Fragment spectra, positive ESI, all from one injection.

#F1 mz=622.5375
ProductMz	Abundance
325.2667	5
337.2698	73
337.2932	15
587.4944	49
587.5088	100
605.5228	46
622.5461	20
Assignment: Composition C38H72NO5+; not identified further. This scan alone may not settle the call. Retention 7.5 min.

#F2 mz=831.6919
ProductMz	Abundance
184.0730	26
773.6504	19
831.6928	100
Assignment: C47H96N2O7P+; most likely C47H95N2O7P as [M+H]+. No structure assigned. This scan alone may not settle the call. Estimated probability 0.73. Retention 7.5 min.

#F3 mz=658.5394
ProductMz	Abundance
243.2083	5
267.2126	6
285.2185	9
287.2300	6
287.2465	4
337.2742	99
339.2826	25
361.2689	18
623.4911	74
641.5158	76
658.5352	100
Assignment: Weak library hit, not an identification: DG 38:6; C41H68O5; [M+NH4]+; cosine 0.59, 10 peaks. Precursor loses NH3 to 641.5158. Retention 7.3 min.

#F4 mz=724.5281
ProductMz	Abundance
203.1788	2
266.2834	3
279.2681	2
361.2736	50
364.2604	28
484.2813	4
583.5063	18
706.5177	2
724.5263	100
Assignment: Assigned ions: 583.5063 C39H67O3+, 484.2813 C25H43NO6P+, 364.2604 C18H39NO4P+, 361.2736 C23H37O3+. Tentatively the lipid PE O-36:5 (C41H74NO7P, [M+H]+). Estimated probability 0.59. Retention 6.7 min.

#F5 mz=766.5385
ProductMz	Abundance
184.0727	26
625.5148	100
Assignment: Composition C43H77NO8P+; not identified further. Retention 6.7 min.

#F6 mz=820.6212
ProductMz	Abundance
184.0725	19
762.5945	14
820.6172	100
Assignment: C48H87NO7P+; most likely C48H86NO7P as [M+H]+. No structure assigned. Estimated probability 0.83. Retention 7.2 min.

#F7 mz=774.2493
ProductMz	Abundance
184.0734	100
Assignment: Likely siloxane background ion. This scan alone may not settle the call. Estimated probability 0.93. Retention 7.5 min.

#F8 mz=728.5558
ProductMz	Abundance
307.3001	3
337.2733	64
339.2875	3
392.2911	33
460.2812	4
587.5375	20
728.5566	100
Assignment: Tentatively the lipid PE O-36:3 (C41H78NO7P, [M+H]+). Estimated probability 0.52. Retention 7.4 min.

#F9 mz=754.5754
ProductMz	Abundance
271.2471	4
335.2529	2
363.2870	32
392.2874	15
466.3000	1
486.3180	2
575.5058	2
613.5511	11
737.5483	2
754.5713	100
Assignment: Composition C43H81NO7P+; not identified further. This scan alone may not settle the call. Retention 7.6 min.

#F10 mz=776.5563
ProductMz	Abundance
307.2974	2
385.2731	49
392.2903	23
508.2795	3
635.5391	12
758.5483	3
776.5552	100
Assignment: Tentatively the lipid PE O-40:7 (C45H78NO7P, [M+H]+). Estimated probability 0.51. Retention 7.2 min.

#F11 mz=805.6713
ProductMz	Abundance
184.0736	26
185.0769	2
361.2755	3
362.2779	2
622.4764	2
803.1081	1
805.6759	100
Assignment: Ion formula probably C45H94N2O7P+. Estimated probability 0.74. Retention 7.5 min.

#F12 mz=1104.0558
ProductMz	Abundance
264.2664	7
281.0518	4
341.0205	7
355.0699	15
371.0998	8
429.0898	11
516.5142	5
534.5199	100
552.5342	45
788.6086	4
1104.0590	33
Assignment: Ion formula probably C70H139N2O6+. This scan alone may not settle the call. Much of the strong signal is not assigned to this ion. Retention 7.2 min.

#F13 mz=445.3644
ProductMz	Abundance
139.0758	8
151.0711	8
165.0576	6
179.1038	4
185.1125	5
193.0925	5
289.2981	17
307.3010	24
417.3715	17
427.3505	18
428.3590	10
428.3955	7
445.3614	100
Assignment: Tentative formulas, best first: C24H49N2O5+ (71% of fragment height). The first would be C24H48N2O5 as [M+H]+. Assuming C24H49N2O5+: peaks explained: 427.3505 C24H47N2O4+, 417.3715 C23H49N2O4+, 307.3010 C21H39O+. Precursor loses CO to 417.3715. Retention 7.6 min.

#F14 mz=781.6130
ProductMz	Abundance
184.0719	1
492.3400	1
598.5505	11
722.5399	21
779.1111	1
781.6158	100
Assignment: Ion formula probably C43H87N2NaO6P+. This scan alone may not settle the call. Retention 7.2 min.

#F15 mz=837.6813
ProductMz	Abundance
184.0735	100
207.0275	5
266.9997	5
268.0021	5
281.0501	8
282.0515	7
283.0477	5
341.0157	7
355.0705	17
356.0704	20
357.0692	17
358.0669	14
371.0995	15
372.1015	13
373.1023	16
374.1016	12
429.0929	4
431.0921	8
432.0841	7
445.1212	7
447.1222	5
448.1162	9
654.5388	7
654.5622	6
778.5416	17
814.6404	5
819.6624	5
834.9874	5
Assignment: Ion formula probably C49H94N2O6P+. This scan alone may not settle the call. Retention 7.5 min.

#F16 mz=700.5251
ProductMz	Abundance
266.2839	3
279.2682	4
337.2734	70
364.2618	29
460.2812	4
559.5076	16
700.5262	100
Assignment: Tentatively the lipid PE O-34:3 (C39H74NO7P, [M+H]+). Estimated probability 0.58. Retention 6.7 min.

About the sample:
Run type: pooled QC
Study: Metabolomics Workbench ST000663 - GNPS - Metabolic Syndrome Plasma Lipidomics
